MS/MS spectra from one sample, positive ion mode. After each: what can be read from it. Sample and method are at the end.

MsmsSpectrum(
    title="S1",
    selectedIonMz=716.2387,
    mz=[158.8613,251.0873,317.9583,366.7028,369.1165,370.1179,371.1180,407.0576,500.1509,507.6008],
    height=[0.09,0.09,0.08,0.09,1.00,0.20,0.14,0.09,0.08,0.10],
    annotation=["","","C5H4NO15+","","C17H21O9+","","C13H23O12+","","",""]
)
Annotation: Tentative composition C31H42NO18+. (p = 0.60). Retention 107 s.

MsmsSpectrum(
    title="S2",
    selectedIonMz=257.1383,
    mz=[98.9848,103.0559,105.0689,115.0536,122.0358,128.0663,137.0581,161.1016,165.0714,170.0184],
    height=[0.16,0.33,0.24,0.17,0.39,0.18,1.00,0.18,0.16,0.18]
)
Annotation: C13H21O5+; most likely C13H20O5 as [M+H]+. No structure assigned. Much of the strong signal is not assigned to this ion. Retention 166 s.

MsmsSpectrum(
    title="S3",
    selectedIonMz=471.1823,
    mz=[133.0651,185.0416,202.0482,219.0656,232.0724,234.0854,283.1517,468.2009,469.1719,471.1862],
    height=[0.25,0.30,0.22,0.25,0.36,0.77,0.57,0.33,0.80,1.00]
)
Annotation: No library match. No confident formula. Retention 172 s.

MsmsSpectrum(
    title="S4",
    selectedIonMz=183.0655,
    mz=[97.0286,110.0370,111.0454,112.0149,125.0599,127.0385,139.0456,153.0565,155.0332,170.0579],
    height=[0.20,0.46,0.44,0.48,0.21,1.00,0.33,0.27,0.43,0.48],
    annotation=["C5H5O2+ (loss of C4H6O2)","C6H6O2+•","","C5H4O3+•","C7H9O2+ (loss of C2H2O2)","C6H7O3+ (loss of C3H4O)","","","C7H7O4+ (loss of C2H4)","C8H10O4+•"]
)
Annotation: C9H11O4+; most likely C9H10O4 as [M+H]+. No structure assigned. (p = 0.82). Retention 187 s.

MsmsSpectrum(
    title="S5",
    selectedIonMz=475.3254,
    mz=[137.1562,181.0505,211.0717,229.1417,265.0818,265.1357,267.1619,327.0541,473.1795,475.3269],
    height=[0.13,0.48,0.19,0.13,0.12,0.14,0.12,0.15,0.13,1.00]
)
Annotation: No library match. No confident formula. Retention 188 s.

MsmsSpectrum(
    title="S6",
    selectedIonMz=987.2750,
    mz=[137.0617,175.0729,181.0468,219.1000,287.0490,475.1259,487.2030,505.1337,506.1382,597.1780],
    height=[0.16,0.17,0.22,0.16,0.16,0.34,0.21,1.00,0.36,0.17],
    annotation=["","C9H12NaO2+","C7H10NaO4+","C11H16NaO3+","","","","","",""]
)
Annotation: Tentative composition C44H52NaO24+. (p = 0.58). Retention 195 s.

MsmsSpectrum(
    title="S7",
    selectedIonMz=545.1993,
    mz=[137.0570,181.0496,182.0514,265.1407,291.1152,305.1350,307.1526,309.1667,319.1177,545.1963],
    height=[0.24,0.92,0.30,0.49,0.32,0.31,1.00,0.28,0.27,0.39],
    annotation=["C6H10NaO2+","C9H9O4+","","C13H22NaO4+","","C15H22NaO5+","","C15H26NaO5+","C17H19O6+","C26H34NaO11+ (precursor)"]
)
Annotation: Tentative composition C26H34NaO11+. This scan alone may not settle the call. (p = 0.79). Retention 205 s.

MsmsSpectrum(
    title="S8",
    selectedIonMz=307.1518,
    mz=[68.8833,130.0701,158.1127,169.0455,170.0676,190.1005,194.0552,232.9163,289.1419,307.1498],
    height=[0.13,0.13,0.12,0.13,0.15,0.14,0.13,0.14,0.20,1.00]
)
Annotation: Tentative composition C15H24NaO5+. Much of the strong signal is not assigned to this ion. Retention 206 s.

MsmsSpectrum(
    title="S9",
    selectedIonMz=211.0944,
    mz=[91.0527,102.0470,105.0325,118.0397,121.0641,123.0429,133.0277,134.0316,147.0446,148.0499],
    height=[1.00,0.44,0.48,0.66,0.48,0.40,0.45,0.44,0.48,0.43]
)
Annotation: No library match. No confident formula. Retention 207 s.

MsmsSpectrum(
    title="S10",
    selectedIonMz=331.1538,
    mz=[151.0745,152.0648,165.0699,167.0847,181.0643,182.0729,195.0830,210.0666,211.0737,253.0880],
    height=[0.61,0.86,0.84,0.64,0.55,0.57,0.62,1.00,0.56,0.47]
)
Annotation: Tentative composition C19H23O5+. This scan alone may not settle the call. Retention 219 s.

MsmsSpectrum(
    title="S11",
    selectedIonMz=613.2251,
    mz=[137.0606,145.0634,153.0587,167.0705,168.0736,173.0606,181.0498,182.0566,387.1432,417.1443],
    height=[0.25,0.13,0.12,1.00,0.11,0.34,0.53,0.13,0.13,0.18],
    annotation=["C8H9O2+","","","C9H11O3+","","C11H9O2+","C9H9O4+","C9H10O4+•","C21H23O7+",""]
)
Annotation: Tentative composition C32H37O12+. The call may need more than this one scan. (p = 0.60). Retention 221 s.

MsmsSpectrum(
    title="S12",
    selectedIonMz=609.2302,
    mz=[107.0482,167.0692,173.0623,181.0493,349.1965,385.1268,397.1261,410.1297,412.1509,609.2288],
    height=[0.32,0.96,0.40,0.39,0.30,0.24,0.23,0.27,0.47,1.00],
    annotation=["C7H7O+","C9H11O3+","","C9H9O4+","C18H30NaO5+","","","","","C31H38NaO11+ (precursor)"]
)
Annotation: Tentative composition C31H38NaO11+. (p = 0.60). Retention 227 s.

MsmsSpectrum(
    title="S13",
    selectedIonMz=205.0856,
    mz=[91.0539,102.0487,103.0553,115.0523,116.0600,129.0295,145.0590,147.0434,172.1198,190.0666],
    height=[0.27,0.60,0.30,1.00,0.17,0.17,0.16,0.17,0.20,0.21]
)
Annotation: C12H13O3+; most likely C12H12O3 as [M+H]+. No structure assigned. Much of the strong signal is not assigned to this ion. Retention 231 s.

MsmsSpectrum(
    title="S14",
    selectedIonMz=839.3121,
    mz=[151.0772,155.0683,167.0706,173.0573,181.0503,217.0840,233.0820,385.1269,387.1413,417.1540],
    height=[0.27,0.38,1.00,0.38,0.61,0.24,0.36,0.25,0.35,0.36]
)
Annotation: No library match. No confident formula. Retention 232 s.

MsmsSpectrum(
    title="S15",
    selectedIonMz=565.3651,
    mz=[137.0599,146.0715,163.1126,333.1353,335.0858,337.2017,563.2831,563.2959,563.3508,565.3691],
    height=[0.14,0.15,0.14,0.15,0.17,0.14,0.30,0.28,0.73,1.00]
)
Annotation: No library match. No confident formula. Low-mass fragments fit 163.1126 C11H15O+. Retention 259 s.

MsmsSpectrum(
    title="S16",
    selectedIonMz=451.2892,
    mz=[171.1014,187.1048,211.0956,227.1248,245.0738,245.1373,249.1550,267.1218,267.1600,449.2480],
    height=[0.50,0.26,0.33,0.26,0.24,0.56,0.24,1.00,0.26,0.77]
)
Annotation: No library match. No confident formula. Retention 260 s.

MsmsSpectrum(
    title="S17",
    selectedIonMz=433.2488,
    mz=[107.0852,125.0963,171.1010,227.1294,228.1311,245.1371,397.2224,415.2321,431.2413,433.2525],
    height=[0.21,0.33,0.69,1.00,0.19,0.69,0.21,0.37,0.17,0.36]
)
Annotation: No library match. No confident formula. Low-mass fragments fit 107.0852 C8H11+. Retention 263 s.

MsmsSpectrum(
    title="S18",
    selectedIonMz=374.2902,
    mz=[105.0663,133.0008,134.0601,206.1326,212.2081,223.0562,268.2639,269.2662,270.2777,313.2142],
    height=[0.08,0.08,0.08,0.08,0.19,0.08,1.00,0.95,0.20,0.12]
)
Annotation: Tentative composition C20H40NO5+. Retention 302 s.

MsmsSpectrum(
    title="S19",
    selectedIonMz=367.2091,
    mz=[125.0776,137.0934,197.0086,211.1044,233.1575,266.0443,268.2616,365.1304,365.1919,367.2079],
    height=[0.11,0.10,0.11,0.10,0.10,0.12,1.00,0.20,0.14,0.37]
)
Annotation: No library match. No confident formula. Retention 303 s.

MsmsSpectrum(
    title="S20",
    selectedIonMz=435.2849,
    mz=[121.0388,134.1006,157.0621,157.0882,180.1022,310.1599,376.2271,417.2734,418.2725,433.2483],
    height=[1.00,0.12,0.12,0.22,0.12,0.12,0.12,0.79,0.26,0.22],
    annotation=["C6H5N2O+","","","C11H11N+•","C10H14NO2+","","","C24H37N2O4+ (loss of H2O)","",""]
)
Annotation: Tentative composition C24H39N2O5+. (p = 0.58). Retention 307 s.

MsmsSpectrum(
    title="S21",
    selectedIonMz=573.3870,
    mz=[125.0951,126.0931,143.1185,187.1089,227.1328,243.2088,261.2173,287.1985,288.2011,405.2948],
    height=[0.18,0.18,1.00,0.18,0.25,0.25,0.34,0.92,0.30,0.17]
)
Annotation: The ion at 287.1985 would be the monomer if this is a proton-bound dimer. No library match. No confident formula. Low-mass fragments fit 143.1185 C7H15N2O+. Retention 308 s.

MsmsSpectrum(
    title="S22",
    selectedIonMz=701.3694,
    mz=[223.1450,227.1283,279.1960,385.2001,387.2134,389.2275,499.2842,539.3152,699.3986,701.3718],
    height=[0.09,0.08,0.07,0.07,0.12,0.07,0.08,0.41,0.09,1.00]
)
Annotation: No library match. Tentative formulas, best first: C30H57N2O16+ 0.11. Losses from the precursor: C6H10O5 to 539.3152. Retention 321 s.

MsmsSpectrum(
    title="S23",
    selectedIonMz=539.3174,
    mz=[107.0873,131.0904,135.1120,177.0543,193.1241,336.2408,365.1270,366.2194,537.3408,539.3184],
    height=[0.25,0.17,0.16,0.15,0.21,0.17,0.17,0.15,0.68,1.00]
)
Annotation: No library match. No confident formula. Low-mass fragments fit 135.1120 C5H15N2O2+. Retention 344 s.

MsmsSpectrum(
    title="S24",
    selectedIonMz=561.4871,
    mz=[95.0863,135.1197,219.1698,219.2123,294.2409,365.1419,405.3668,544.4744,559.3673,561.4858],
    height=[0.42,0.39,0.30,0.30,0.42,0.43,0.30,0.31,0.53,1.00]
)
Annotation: Tentative composition C36H65O4+. Much of the strong signal is not assigned to this ion. Retention 357 s.

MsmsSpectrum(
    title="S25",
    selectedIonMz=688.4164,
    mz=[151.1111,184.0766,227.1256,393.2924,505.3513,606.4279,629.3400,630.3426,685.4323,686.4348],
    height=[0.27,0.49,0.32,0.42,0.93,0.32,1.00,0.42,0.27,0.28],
    annotation=["C10H15O+","C12H10NO+","C10H20NaO4+","","","","C30H55NaO10P+ (loss of C3H9N)","","",""]
)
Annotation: Probably PC 25:1;O2, C33H64NO10P, as [M+Na]+. (p = 0.82). Retention 367 s.

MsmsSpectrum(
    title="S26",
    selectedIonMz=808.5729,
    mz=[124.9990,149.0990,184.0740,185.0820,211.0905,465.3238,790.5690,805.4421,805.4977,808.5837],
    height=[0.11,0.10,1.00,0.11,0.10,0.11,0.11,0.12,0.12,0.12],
    annotation=["C2H6O4P+","","C5H15NO4P+","","","","","","",""]
)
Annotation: Tentative composition C42H83NO11P+. (p = 0.58). Retention 388 s.
Ranked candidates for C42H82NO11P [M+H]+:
  0.44 CCCCCCCCCCCCCCCC(=O)OCC(COP(=O)([O-])OCC[N+](C)(C)C)OC(=O)CCCCCCCC1OOC(CCCCCCCC)O1
  0.56 not listed

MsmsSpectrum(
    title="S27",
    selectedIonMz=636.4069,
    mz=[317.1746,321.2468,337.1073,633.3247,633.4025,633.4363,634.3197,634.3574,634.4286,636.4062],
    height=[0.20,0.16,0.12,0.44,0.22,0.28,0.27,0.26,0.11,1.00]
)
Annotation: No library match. No confident formula. Retention 390 s.

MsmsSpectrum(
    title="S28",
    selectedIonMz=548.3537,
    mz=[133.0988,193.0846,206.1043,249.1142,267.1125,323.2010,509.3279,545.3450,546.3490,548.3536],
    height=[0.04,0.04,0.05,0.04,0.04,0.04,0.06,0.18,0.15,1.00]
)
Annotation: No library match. No confident formula. Retention 395 s.

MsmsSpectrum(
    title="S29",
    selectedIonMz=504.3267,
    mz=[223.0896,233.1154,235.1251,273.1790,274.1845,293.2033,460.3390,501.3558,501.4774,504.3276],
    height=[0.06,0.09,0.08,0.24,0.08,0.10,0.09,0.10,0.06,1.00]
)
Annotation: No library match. No confident formula. Losses from the precursor: CO2 to 460.3390. Retention 398 s.

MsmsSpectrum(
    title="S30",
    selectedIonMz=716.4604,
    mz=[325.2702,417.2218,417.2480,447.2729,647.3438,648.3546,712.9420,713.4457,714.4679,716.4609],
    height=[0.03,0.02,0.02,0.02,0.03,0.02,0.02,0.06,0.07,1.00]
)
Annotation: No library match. No confident formula. Retention 419 s.

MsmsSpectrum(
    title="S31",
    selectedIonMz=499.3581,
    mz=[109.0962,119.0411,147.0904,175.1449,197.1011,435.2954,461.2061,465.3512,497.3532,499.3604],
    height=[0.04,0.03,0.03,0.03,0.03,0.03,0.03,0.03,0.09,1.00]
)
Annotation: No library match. No confident formula. Retention 430 s.

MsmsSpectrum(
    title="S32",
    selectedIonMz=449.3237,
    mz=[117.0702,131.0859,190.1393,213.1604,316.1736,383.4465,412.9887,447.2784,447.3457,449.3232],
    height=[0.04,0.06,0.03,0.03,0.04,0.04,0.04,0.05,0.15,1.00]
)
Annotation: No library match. No confident formula. Low-mass fragments fit 131.0859 C10H11+, 117.0702 C9H9+. Retention 442 s.

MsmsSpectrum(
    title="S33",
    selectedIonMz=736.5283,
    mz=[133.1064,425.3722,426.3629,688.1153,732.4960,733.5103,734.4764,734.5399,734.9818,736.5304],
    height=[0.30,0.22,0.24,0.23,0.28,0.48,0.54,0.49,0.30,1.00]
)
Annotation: Tentative composition C40H75NNaO9+. This ion alone may not settle the call. Retention 486 s.

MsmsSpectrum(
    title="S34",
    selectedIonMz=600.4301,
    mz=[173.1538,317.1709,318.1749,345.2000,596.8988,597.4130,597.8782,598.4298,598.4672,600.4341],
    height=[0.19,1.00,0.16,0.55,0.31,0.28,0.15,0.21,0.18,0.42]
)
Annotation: Tentative composition C35H60NaO6+. What was isolated is the M+1 isotope of that ion. Retention 492 s.

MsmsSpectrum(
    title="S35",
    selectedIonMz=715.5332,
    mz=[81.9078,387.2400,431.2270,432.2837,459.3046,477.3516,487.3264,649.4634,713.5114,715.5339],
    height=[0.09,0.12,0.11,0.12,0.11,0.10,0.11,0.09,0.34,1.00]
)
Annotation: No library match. No confident formula. Retention 497 s.

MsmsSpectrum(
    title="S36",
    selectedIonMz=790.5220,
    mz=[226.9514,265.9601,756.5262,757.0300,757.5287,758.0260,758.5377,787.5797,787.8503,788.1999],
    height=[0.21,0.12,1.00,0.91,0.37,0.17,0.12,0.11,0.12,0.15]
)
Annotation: Tentative composition C41H77NO11P+. Retention 565 s.

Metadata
Species named by the depositors: Homo sapiens
MS platform: maXis
Preparation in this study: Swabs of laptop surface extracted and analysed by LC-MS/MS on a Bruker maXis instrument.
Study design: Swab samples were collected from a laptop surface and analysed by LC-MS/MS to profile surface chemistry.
Sample: setting: laptop surface; material: laptop surface swab
Dataset: laptop v3
